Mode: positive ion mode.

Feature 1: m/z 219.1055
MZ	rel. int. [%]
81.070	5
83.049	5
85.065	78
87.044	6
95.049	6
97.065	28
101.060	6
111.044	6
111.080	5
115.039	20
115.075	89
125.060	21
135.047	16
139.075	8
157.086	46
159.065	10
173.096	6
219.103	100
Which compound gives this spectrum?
By mass alone: 157.086 C8H13O3+, 115.075 C6H11O2+, 115.039 C5H7O3+, 111.080 C7H11O+, 101.060 C5H9O2+, 97.065 C6H9O+, 87.044 C4H7O2+, 85.065 C5H9O+, 83.049 C5H7O+, 81.070 C6H9+. Eluted at 1.3 min.

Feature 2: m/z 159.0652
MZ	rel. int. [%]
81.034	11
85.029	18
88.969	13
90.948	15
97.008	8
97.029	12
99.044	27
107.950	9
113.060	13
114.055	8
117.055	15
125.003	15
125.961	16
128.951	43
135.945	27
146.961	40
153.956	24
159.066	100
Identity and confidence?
By mass alone: 117.055 C5H9O3+, 114.055 C5H8NO2+, 113.060 C6H9O2+, 99.044 C5H7O2+, 97.029 C5H5O2+, 85.029 C4H5O2+, 81.034 C5H5O+. Eluted at 1.3 min.

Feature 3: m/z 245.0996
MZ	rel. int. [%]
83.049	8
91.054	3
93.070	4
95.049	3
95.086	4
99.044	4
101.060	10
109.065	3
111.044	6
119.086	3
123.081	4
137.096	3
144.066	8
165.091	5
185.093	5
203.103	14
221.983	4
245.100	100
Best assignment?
By mass alone: 119.086 C9H11+, 109.065 C7H9O+, 101.060 C5H9O2+, 95.086 C7H11+, 95.049 C6H7O+, 93.070 C7H9+, 91.054 C7H7+, 83.049 C5H7O+. Eluted at 1.2 min.

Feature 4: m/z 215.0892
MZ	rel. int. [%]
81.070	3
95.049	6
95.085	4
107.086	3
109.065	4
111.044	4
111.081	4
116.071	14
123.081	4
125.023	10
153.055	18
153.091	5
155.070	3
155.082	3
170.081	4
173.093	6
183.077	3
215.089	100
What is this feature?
By mass alone: 170.081 C8H12NO3+, 155.082 C7H11N2O2+. Eluted at 1.3 min.

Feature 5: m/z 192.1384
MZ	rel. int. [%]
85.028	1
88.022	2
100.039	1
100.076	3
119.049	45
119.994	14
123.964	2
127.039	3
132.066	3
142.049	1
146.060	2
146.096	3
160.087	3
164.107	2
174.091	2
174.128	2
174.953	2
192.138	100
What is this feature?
By mass alone: 146.096 C10H12N+, 100.076 C5H10NO+. Eluted at 1.3 min.

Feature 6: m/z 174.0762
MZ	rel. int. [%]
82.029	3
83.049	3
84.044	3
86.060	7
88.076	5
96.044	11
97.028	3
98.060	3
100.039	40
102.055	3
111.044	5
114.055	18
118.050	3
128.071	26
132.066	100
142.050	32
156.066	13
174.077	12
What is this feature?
By mass alone: 156.066 C7H10NO3+, 142.050 C6H8NO3+, 132.066 C5H10NO3+, 128.071 C6H10NO2+, 114.055 C5H8NO2+, 100.039 C4H6NO2+, 96.044 C5H6NO+, 86.060 C4H8NO+. Eluted at 1.3 min.

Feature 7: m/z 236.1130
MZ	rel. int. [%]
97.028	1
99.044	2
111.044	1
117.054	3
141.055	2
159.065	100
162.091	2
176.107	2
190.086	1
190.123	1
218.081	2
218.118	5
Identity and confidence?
By mass alone: 159.065 C7H11O4+. Eluted at 1.3 min.

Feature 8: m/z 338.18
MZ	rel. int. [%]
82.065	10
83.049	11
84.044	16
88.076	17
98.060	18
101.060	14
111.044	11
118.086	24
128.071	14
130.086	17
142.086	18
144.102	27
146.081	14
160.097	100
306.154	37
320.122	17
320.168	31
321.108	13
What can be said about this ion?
By mass alone: 160.097 C7H14NO3+, 146.081 C6H12NO3+, 144.102 C7H14NO2+, 142.086 C7H12NO2+, 130.086 C6H12NO2+, 128.071 C6H10NO2+, 118.086 C5H12NO2+, 111.044 C6H7O2+, 101.060 C5H9O2+, 98.060 C5H8NO+, 88.076 C4H10NO+, 84.044 C4H6NO+, 83.049 C5H7O+, 82.065 C5H8N+. Eluted at 1.3 min.

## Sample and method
Source given for the study: environmental samples
Acquired on: Q Exactive
Extract: solid-phase extraction (PPL)
Material: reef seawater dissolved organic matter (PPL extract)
Setting: coral reef, Moorea
Title: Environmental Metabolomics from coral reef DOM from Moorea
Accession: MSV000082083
